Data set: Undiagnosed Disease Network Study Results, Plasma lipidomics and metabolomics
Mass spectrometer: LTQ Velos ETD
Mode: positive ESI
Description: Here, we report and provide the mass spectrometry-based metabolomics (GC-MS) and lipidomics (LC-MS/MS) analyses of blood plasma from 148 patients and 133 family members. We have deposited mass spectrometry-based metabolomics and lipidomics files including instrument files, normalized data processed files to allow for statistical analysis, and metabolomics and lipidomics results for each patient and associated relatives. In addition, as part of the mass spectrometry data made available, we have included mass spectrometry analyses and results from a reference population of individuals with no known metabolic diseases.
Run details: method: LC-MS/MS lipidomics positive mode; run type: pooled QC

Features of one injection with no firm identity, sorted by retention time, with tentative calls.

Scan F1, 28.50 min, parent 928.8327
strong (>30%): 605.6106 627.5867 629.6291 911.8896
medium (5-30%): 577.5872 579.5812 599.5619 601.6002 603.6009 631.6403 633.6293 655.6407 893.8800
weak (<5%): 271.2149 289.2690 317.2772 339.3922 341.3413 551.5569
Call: Best ion formula, uncertain: C59H110NO6+.

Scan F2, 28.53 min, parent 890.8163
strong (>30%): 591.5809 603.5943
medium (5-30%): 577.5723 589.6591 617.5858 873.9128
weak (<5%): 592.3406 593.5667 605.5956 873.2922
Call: Best ion formula, uncertain: C56H108NO6+. A better scan would help confirm this.

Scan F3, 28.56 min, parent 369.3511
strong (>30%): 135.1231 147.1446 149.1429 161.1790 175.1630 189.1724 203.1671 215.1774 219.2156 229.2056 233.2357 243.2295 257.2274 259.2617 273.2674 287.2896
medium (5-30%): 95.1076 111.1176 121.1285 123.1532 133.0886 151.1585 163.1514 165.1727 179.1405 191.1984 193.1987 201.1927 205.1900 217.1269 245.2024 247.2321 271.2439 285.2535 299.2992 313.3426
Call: Best ion formula, uncertain: C27H45+. Much of the strong signal is not assigned to this ion.

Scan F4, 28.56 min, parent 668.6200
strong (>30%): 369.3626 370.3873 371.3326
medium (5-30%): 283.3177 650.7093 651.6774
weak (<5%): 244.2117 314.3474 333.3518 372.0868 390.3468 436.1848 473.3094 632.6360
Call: Best ion formula, uncertain: C41H82NO5+. A better scan would help confirm this.

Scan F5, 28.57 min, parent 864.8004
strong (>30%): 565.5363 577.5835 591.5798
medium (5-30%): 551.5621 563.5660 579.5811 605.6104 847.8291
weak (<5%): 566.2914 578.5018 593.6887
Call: The ion is C54H106NO6+. A better scan would help confirm this.

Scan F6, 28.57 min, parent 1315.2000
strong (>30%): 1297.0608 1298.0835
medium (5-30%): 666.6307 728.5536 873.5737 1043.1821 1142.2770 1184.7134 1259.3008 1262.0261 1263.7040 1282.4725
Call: The ion is C90H156NO4+. Another ion of the same compound would help confirm this. Much of the strong signal is not assigned to this ion.

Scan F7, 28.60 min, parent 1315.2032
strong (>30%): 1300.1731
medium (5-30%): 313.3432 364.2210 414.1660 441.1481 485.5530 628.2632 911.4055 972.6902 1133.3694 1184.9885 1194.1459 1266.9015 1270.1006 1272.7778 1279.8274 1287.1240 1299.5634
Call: Best ion formula, uncertain: C90H156NO4+. Another ion of the same compound would help confirm this. Much of the strong signal is not assigned to this ion.

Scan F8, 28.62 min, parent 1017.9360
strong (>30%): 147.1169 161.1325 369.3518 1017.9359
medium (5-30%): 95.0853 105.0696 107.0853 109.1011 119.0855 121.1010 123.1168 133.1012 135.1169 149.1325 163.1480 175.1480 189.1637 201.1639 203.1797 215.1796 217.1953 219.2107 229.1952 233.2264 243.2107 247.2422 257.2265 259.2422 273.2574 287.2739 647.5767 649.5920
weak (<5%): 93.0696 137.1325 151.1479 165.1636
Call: Small ions: 163.1480 C12H19+, 161.1325 C12H17+, 149.1325 C11H17+, 147.1169 C11H15+, 135.1169 C10H15+, 133.1012 C10H13+, 123.1168 C9H15+, 121.1010 C9H13+, 119.0855 C9H11+, 109.1011 C8H13+, 107.0853 C8H11+, 105.0696 C8H9+, 95.0853 C7H11+.

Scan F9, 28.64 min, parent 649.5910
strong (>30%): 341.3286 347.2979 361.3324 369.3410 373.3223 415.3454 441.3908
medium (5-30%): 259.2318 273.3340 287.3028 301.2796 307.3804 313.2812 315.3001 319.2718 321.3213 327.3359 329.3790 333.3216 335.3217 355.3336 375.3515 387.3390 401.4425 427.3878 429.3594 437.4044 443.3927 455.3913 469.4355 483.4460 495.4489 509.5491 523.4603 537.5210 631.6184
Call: Best ion formula, uncertain: C45H77O2+. A better scan would help confirm this. Much of the strong signal is not assigned to this ion.

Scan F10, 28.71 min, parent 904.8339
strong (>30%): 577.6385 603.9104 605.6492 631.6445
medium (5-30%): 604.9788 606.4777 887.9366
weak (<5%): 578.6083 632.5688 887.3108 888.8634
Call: Best ion formula, uncertain: C57H110NO6+. A better scan would help confirm this.

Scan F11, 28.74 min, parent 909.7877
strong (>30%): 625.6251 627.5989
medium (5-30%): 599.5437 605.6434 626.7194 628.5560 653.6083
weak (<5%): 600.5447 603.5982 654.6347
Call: The ion is C57H106NaO6+. Another ion of the same compound would help confirm this.

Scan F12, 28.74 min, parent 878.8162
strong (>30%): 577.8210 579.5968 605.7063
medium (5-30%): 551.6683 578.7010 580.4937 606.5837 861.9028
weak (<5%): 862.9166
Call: Best ion formula, uncertain: C55H108NO6+. A better scan would help confirm this.

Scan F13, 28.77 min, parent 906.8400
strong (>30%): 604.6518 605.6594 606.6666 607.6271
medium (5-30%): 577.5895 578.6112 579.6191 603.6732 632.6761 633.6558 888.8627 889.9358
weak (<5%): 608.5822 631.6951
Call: Best ion formula, uncertain: C57H110NO6+. The selected precursor is its M+2 isotope peak. Confidence 0.63.

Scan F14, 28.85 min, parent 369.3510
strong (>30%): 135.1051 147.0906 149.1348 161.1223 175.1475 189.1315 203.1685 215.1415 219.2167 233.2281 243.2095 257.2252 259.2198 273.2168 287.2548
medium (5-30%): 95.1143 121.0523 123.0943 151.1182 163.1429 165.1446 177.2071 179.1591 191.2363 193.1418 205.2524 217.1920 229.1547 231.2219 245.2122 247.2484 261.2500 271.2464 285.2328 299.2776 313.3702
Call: Best ion formula, uncertain: C27H45+. A better scan would help confirm this. Much of the strong signal is not assigned to this ion.

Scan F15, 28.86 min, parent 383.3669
strong (>30%): 383.3653 [C28H47+ precursor]
medium (5-30%): 109.1011 [C8H13+] 135.1169 [C10H15+] 147.1170 [C11H15+] 149.1325 [C11H17+] 161.1326 [C12H17+] 175.1483 [C13H19+] 243.2108 [C18H27+]
weak (<5%): 95.0853 [C7H11+] 97.1010 [C7H13+] 111.1169 [C8H15+] 121.1012 [C9H13+] 123.1168 [C9H15+] 133.1013 [C10H13+] 137.1327 [C10H17+] 151.1482 [C11H19+] 163.1481 [C12H19+] 165.1641 [C12H21+] 177.1644 [C13H21+] 189.1638 [C14H21+] 201.1641 [C15H21+] 203.1795 [C15H23+] 215.1796 [C16H23+] 217.1951 [C16H25+] 219.2109 [C16H27+] 229.1952 [C17H25+] 233.2267 [C17H29+] 247.2423 [C18H31+] 257.2267 [C19H29+] 261.2581 [C19H33+] 273.2577 [C20H33+] 275.2730 [C20H35+] 287.2736 [C21H35+ (C7H12 lost)] 299.2735 [C22H35+ (C6H12 lost)] 301.2891 [C22H37+ (C6H10 lost)] 327.0796
Call: The ion is C28H47+. Class: Steroids and steroid derivatives. Confidence 1.00.
Possible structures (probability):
30% Campesterol, CC(C)C(C)CCC(C)C1CCC2C3CC=C4CC(O)CCC4(C)C3CCC12C as [M+H-H2O]+
4% 6alpha-hydroxycampestanol, CC(C)C(C)CCC(C)C1CCC2C3CC(O)C4CC(O)CCC4(C)C3CCC12C as [M+H-2H2O]+
66% none of these

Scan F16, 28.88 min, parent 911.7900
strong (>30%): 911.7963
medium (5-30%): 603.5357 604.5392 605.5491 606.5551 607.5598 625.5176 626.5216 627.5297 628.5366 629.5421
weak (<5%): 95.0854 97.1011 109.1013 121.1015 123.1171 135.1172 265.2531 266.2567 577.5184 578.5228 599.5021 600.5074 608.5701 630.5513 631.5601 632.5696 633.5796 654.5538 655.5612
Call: Best ion formula, uncertain: C57H106NaO6+. The selected precursor is its M+2 isotope peak. Confidence 0.78.
